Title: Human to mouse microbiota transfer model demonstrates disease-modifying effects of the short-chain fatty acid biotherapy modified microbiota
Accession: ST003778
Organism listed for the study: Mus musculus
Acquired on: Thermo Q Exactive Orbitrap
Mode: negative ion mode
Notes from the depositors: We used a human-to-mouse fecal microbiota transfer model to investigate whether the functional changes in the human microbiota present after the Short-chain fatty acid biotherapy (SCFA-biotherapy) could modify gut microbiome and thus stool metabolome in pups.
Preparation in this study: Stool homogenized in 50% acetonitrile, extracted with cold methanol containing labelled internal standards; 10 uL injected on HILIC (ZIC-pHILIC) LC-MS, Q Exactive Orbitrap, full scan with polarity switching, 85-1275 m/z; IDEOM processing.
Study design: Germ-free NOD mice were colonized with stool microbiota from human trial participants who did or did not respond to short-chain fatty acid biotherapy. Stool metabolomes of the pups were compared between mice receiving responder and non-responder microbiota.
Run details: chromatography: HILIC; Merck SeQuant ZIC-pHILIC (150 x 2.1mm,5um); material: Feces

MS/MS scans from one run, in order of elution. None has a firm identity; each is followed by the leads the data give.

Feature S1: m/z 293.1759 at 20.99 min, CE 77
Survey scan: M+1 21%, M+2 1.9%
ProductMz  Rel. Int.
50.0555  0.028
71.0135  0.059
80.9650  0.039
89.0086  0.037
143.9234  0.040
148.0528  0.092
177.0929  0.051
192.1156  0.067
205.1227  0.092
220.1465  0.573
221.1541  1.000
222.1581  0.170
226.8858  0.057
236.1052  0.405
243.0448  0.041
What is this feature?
[M-H]- of C17H26O4; a weak lead is CC(C)(C)C1=CC(O)(CCC(=O)O)C=C(C(C)(C)C)C1=O or something close to it.
Annotated peaks: 71.0135 C3H3O2- | 205.1227 C13H17O2- | 220.1465 C14H20O2-• | 221.1541 C14H21O2- | 236.1052 C13H16O4-•
Chance of each structure for C17H26O4 [M-H]-: CC(C)(C)C1=CC(O)(CCC(=O)O)C=C(C(C)(C)C)C1=O: 0.33 | 2-(3,5-ditert-butyl-4-hydroxyphenoxy)propanoic acid, CC(Oc1cc(C(C)(C)C)c(O)c(C(C)(C)C)c1)C(=O)O: 0.10 | none of these: 0.57

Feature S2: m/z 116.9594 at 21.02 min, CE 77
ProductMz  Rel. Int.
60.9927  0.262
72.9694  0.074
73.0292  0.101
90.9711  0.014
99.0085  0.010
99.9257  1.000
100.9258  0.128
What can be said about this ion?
Reads as inorganic or metal-containing ion. The spectrum may be mixed.

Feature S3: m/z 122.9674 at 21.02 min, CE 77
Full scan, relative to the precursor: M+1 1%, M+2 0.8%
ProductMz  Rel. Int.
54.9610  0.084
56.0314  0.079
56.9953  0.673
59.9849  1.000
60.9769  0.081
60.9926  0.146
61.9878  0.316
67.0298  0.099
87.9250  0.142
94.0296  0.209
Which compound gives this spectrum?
No annotation.

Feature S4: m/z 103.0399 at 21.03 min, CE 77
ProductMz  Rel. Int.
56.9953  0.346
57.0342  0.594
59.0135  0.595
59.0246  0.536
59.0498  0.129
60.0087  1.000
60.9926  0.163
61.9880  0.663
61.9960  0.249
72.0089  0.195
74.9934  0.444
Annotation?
The ion is C4H7O3-. Much of the strong signal is not assigned to this ion. The spectrum may be mixed.

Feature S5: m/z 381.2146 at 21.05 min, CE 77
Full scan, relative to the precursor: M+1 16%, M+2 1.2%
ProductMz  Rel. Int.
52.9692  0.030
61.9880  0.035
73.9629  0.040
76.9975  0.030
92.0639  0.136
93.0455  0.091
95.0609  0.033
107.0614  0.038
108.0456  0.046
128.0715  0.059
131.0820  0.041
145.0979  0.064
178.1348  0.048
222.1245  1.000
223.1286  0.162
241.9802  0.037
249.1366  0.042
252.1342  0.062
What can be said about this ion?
Tentative formulas, best first: C18H29N4O5-, score 0.15. By mass alone: 145.0979 C6H13N2O2-, 128.0715 C6H10NO2-, 93.0455 C5H5N2-.

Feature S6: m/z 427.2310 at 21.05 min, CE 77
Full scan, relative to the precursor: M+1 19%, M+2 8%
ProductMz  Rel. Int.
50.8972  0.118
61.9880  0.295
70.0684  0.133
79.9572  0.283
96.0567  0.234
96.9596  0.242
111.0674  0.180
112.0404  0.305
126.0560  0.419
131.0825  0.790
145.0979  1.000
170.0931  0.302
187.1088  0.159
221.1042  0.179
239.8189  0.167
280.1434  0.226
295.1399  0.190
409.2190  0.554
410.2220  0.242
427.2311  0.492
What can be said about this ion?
Tentative composition C18H31N6O6-.
Annotated peaks: 96.0567 C4H6N3- | 111.0674 C4H7N4- | 112.0404 C5H6NO2- | 126.0560 C6H8NO2- | 131.0825 C5H11N2O2- | 145.0979 C6H13N2O2- | 170.0931 C7H12N3O2- | 187.1088 C8H15N2O3- | 221.1042 C10H13N4O2- | 295.1399 C13H19N4O4- | 409.2190 C18H29N6O5- | 427.2311 C18H31N6O6- precursor

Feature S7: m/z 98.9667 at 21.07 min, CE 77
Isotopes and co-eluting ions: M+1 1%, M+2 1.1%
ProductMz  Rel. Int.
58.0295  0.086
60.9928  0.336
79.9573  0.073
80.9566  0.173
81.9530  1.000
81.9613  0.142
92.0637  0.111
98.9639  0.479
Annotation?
Reads as inorganic or metal-containing ion.

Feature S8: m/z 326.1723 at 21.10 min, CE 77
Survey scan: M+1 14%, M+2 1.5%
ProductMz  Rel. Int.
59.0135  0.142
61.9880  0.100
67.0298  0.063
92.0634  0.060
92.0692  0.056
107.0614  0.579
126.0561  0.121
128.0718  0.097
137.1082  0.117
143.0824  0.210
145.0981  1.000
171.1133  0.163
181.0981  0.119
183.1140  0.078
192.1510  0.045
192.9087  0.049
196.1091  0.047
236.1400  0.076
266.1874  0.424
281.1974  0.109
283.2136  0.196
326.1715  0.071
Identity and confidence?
Tentative formulas, best first: C15H24N3O5-, score 0.76. If C15H24N3O5-: main product ions: 236.1400 C12H18N3O2-, 196.1091 C9H14N3O2-, 192.1510 C11H18N3-, 183.1140 C9H15N2O2-, 181.0981 C9H13N2O2-, 171.1133 C8H15N2O2-, 145.0981 C6H13N2O2-, 143.0824 C6H11N2O2-, 137.1082 C8H13N2-, 128.0718 C6H10NO2-, 126.0561 C6H8NO2-, 107.0614 C6H7N2-, 67.0298 C3H3N2-, 59.0135 C2H3O2-.

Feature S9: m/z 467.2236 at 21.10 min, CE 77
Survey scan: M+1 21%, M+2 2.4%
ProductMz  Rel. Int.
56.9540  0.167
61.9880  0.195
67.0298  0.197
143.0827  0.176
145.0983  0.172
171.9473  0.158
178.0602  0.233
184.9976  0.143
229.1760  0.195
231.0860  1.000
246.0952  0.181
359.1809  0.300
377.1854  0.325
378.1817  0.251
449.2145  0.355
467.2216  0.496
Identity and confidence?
By mass alone: 145.0983 C6H13N2O2-, 143.0827 C6H11N2O2-, 67.0298 C3H3N2-.

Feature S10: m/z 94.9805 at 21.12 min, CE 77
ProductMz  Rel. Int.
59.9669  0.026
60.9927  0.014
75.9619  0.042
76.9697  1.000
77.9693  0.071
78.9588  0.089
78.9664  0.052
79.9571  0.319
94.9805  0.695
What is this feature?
Reads as inorganic or metal-containing ion.

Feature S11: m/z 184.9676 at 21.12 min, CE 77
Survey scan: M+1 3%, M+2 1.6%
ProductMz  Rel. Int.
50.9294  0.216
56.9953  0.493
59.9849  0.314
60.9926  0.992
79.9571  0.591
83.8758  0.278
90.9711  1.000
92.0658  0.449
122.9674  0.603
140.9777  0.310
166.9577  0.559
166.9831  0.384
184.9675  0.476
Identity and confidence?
Reads as inorganic or metal-containing ion.

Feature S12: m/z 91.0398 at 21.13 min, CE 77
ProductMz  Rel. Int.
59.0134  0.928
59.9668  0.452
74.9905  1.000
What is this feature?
C3H7O3-; most likely C3H8O3 as [M-H]-. No structure assigned. The spectrum may be mixed.

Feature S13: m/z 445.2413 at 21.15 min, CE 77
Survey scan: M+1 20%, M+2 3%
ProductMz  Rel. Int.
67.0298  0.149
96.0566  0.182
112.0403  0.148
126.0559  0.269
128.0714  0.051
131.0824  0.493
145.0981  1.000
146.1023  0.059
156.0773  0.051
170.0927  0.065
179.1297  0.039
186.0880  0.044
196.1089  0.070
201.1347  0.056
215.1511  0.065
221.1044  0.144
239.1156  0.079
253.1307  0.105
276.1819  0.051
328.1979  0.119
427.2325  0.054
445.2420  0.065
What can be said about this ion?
Tentative formulas, best first: C18H33N6O7-, score 0.50. If right, neutral C18H34N6O7, [M-H]-. If C18H33N6O7-: assigned ions: 328.1979 C14H26N5O4-, 253.1307 C11H17N4O3-, 221.1044 C10H13N4O2-, 215.1511 C9H19N4O2-, 201.1347 C8H17N4O2-, 196.1089 C9H14N3O2-, 186.0880 C7H12N3O3-, 170.0927 C7H12N3O2-, 156.0773 C6H10N3O2-, 145.0981 C6H13N2O2-, 131.0824 C5H11N2O2-, 128.0714 C6H10NO2-, 126.0559 C6H8NO2-, 112.0403 C5H6NO2-, 96.0566 C4H6N3-, 67.0298 C3H3N2-.

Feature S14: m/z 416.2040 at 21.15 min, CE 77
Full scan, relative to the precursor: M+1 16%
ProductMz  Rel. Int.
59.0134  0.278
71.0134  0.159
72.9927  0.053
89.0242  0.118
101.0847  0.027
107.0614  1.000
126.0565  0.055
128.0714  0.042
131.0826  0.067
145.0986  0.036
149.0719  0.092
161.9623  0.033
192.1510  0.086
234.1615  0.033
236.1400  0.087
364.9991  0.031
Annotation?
Tentative formulas, best first: C18H30N3O8-, score 0.80. If right, neutral C18H31N3O8, [M-H]-. If C18H30N3O8-: peaks explained: 236.1400 C12H18N3O2-, 192.1510 C11H18N3-, 149.0719 C8H9N2O-, 131.0826 C5H11N2O2-, 128.0714 C6H10NO2-, 126.0565 C6H8NO2-, 107.0614 C6H7N2-, 89.0242 C3H5O3-, 72.9927 C2HO3-, 71.0134 C3H3O2-, 59.0134 C2H3O2-.

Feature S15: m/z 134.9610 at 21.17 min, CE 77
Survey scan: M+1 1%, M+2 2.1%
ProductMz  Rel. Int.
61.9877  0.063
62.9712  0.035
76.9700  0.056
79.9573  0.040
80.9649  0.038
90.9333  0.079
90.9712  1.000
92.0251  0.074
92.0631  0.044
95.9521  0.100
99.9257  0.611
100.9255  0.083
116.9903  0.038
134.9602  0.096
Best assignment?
Reads as inorganic or metal-containing ion.

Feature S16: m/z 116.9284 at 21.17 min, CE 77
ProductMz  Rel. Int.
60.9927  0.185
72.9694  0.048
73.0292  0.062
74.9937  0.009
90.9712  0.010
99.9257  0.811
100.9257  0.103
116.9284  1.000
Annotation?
Reads as inorganic or metal-containing ion. A better scan would help confirm this. The spectrum may be mixed.

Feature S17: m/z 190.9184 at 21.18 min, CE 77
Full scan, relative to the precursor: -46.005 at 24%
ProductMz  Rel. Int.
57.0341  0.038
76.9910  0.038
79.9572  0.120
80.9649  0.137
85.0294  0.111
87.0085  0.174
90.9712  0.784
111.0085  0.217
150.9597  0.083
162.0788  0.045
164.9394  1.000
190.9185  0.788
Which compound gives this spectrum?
Reads as inorganic or metal-containing ion.

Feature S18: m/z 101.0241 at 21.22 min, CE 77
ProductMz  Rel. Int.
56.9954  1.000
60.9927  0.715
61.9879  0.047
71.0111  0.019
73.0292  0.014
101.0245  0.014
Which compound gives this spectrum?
Tentative composition C4H5O3-. The call may need more than this one scan. Much of the strong signal is not assigned to this ion. The spectrum may be mixed.

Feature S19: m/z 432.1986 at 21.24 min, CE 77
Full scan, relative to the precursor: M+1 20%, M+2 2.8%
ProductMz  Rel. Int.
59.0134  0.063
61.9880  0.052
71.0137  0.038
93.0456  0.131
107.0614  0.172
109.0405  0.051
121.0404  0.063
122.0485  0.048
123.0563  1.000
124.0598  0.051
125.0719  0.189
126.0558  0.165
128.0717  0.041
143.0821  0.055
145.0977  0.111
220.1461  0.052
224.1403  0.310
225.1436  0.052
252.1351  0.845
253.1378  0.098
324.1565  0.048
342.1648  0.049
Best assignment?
Tentative formulas, best first: C18H30N3O9-, score 0.71. If right, neutral C18H31N3O9, [M-H]-. If C18H30N3O9-: assigned ions: 324.1565 C15H22N3O5-, 252.1351 C12H18N3O3-, 224.1403 C11H18N3O2-, 145.0977 C6H13N2O2-, 143.0821 C6H11N2O2-, 128.0717 C6H10NO2-, 126.0558 C6H8NO2-, 125.0719 C6H9N2O-, 123.0563 C6H7N2O-, 121.0404 C6H5N2O-, 109.0405 C5H5N2O-, 107.0614 C6H7N2-, 93.0456 C5H5N2-, 59.0134 C2H3O2-. Losses from the precursor: C6H12O6 to 252.1351.

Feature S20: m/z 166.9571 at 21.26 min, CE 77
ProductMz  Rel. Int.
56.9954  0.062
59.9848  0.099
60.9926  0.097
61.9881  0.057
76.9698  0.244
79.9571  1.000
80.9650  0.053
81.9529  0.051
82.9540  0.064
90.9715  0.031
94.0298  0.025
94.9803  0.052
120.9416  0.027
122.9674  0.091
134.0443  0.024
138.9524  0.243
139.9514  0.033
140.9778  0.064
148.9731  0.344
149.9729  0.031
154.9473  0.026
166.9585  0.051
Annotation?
Reads as inorganic or metal-containing ion.

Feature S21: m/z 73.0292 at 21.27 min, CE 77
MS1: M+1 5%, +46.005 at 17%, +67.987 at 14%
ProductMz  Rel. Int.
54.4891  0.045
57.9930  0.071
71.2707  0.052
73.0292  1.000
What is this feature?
The ion is C3H5O2-. Possibly formed in the source.

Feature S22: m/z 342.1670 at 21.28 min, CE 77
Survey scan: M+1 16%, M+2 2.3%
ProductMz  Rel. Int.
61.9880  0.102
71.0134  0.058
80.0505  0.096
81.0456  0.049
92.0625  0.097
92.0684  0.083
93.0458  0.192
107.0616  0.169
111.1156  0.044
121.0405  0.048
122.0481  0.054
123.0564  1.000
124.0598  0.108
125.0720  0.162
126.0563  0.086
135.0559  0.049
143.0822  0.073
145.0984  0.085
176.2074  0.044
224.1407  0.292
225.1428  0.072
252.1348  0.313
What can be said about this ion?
Tentative composition C15H24N3O6-.
Annotated peaks: 71.0134 C3H3O2- | 80.0505 C5H6N- | 81.0456 C4H5N2- | 93.0458 C5H5N2- | 107.0616 C6H7N2- | 121.0405 C6H5N2O- | 123.0564 C6H7N2O- | 125.0720 C6H9N2O- | 126.0563 C6H8NO2- | 135.0559 C7H7N2O- | 143.0822 C6H11N2O2- | 145.0984 C6H13N2O2- | 224.1407 C11H18N3O2- | 252.1348 C12H18N3O3-
